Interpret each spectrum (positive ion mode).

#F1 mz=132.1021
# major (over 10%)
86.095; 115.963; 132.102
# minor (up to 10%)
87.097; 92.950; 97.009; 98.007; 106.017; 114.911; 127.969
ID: Composition C6H14NO2+; not identified further. A better scan would help confirm this. tR 392 s.

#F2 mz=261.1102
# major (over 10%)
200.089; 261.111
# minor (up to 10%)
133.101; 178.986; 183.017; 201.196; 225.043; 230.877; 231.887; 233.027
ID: Best ion formula, uncertain: C13H18NaO4+. A better scan would help confirm this. tR 392 s.

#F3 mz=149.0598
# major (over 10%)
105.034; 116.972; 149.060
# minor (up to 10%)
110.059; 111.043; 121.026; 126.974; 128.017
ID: Best ion formula, uncertain: C9H9O2+. Possibly formed in the source. tR 392 s.
Peak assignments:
- 105.034 C7H5O+ (C2H4O lost)
- 111.043 C6H7O2+ (C3H2 lost)
- 149.060 C9H9O2+ precursor

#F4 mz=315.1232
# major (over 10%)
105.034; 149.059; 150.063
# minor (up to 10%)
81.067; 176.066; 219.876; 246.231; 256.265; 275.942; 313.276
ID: Tentatively Diethylene glycol dibenzoate, O=C(OCCOCCOC(=O)c1ccccc1)c1ccccc1 (C18H18O5, [M+H]+). A better scan would help confirm this. tR 393 s.
Peak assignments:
- 105.034 C7H5O+
- 149.059 C9H9O2+
Candidates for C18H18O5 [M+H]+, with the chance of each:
- 0.57 Diethylene glycol dibenzoate, O=C(OCCOCCOC(=O)c1ccccc1)c1ccccc1
- 0.43 not listed

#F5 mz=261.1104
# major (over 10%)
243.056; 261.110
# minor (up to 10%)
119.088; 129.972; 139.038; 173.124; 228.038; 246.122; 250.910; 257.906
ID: Best ion formula, uncertain: C13H18NaO4+. A better scan would help confirm this. tR 394 s.

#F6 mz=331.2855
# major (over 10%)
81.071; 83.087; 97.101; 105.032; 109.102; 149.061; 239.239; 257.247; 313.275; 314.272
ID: Composition C19H39O4+; not identified further. A better scan would help confirm this. tR 394 s.

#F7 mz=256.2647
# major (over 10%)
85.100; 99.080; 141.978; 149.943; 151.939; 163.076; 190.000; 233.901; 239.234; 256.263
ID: Best ion formula, uncertain: C16H34NO+. A better scan would help confirm this. Some main peaks are unassigned, so the spectrum may be mixed. tR 395 s.

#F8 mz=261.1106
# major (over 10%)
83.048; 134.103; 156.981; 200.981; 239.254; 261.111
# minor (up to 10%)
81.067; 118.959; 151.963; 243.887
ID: Best ion formula, uncertain: C13H18NaO4+. A better scan would help confirm this. tR 395 s.

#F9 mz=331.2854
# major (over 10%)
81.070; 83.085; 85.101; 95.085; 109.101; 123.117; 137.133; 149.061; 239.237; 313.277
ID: Composition C19H39O4+; not identified further. Likely class: Glycerolipids. tR 395 s.
Peak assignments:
- 81.070 C6H9+
- 83.085 C6H11+
- 85.101 C6H13+
- 95.085 C7H11+
- 109.101 C8H13+
- 123.117 C9H15+
- 137.133 C10H17+
- 239.237 C16H31O+ (C3H8O3 lost)

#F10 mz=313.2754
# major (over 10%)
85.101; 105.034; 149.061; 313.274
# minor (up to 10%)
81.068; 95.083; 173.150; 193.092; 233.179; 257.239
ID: Composition C19H37O3+; not identified further. A better scan would help confirm this. Some main peaks are unassigned, so the spectrum may be mixed. tR 395 s.

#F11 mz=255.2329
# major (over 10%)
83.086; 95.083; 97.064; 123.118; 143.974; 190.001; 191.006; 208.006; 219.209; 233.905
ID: Composition C16H31O2+; not identified further. A better scan would help confirm this. Some main peaks are unassigned, so the spectrum may be mixed. tR 396 s.

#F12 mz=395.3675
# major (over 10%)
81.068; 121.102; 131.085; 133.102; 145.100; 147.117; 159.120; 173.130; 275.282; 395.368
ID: Composition C29H47+; not identified further. A better scan would help confirm this. Some main peaks are unassigned, so the spectrum may be mixed. tR 396 s.

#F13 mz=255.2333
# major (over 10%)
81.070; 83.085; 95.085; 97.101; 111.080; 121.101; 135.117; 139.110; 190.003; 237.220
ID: Composition C16H31O2+; not identified further. tR 397 s.

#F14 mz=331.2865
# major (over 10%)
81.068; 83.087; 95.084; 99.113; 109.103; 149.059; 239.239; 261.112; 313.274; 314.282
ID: Neutral losses: H2O to 313.274. tR 397 s.

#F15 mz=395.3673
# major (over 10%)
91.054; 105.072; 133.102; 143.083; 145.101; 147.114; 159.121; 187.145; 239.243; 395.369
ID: Composition C29H47+; not identified further. A better scan would help confirm this. Some main peaks are unassigned, so the spectrum may be mixed. tR 397 s.

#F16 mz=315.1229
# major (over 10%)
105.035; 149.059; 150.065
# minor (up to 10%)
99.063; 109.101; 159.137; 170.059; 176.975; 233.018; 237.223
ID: Tentatively Diethylene glycol dibenzoate, O=C(OCCOCCOC(=O)c1ccccc1)c1ccccc1 (C18H18O5, [M+H]+). A better scan would help confirm this. tR 399 s.
Peak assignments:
- 109.101 C8H13+
- 149.059 C9H9O2+
Candidates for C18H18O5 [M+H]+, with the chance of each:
- 0.53 Diethylene glycol dibenzoate, O=C(OCCOCCOC(=O)c1ccccc1)c1ccccc1
- 0.47 not listed

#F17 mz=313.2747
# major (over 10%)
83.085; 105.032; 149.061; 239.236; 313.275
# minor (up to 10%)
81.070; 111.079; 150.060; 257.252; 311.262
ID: Best ion formula, uncertain: C19H37O3+. tR 401 s.

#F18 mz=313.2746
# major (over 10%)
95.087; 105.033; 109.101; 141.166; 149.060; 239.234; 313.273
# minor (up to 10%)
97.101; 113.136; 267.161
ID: Ion C19H37O3+, likely [M+H]+ of C19H36O3; structure open. tR 402 s.

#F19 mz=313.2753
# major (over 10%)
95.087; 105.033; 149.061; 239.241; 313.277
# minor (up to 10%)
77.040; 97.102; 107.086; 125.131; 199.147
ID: Best ion formula, uncertain: C19H37O3+. A better scan would help confirm this. tR 404 s.

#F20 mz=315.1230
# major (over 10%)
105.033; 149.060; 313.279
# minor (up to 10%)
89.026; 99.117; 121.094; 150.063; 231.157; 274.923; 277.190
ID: [M+H]+ of C18H18O5, probably Diethylene glycol dibenzoate, O=C(OCCOCCOC(=O)c1ccccc1)c1ccccc1. A better scan would help confirm this. tR 406 s.
Peak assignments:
- 149.060 C9H9O2+ (*CCOC(=O)c1ccccc1)
Candidates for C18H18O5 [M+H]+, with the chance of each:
- 0.87 Diethylene glycol dibenzoate, O=C(OCCOCCOC(=O)c1ccccc1)c1ccccc1
- 0.13 not listed

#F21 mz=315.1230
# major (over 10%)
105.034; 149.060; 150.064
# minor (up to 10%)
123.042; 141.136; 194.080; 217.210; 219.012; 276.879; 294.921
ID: [M+H]+ of C18H18O5, probably Diethylene glycol dibenzoate, O=C(OCCOCCOC(=O)c1ccccc1)c1ccccc1. A better scan would help confirm this. tR 406 s.
Peak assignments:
- 105.034 C7H5O+ benzoyl
- 149.060 C9H9O2+ (*CCOC(=O)c1ccccc1)
Candidates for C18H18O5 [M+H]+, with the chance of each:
- 0.87 Diethylene glycol dibenzoate, O=C(OCCOCCOC(=O)c1ccccc1)c1ccccc1
- 0.13 not listed

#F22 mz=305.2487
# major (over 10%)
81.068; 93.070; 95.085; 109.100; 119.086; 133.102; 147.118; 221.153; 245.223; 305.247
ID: Composition C20H33O2+; not identified further. tR 408 s.

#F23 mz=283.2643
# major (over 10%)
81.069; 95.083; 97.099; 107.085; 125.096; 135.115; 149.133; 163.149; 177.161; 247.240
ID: Fragments with one fitting formula: 125.096 C8H13O+. tR 409 s.

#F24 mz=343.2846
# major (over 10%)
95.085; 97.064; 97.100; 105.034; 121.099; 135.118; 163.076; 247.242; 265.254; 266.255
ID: Best ion formula, uncertain: C20H39O4+. A better scan would help confirm this. tR 409 s.

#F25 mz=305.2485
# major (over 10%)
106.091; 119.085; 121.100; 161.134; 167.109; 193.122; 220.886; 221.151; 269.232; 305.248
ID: Composition C20H33O2+; not identified further. Some main peaks are unassigned, so the spectrum may be mixed. tR 409 s.

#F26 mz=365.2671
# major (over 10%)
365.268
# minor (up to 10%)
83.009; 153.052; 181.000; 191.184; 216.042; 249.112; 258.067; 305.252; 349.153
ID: Best ion formula, uncertain: C20H38NaO4+. Another ion of the same compound would help confirm this. tR 410 s.

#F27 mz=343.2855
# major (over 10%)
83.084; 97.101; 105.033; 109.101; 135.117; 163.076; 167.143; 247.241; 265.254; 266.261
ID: Ion C20H39O4+, likely [M+H]+ of C20H38O4; structure open. tR 410 s.

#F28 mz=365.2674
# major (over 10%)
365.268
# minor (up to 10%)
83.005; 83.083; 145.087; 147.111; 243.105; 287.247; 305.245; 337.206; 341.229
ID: Best ion formula, uncertain: C20H38NaO4+. Another ion of the same compound would help confirm this. tR 411 s.

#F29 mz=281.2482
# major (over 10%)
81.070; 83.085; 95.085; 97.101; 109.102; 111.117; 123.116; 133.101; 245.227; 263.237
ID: Ion C18H33O2+, likely [M+H]+ of C18H32O2; structure open. Likely class: Fatty Acyls. tR 412 s.
Peak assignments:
- 81.070 C6H9+
- 83.085 C6H11+
- 95.085 C7H11+
- 97.101 C7H13+
- 109.102 C8H13+
- 111.117 C8H15+
- 123.116 C9H15+
- 133.101 C10H13+
- 245.227 C18H29+ (2 H2O lost)
- 263.237 C18H31O+ (H2O lost)

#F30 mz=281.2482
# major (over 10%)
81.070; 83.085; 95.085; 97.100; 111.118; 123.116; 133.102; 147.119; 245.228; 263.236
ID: Composition C18H33O2+; not identified further. A better scan would help confirm this. tR 413 s.

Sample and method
Source: Homo sapiens
Mass spectrometer: maXis
Recent antibiotic use: <6 months
Extract: ethanol extraction
Clinical group: rotavirus vaccine responder
Material: stool
Dataset: CMI - UVA Fecal Metabolomics 10.11.2018
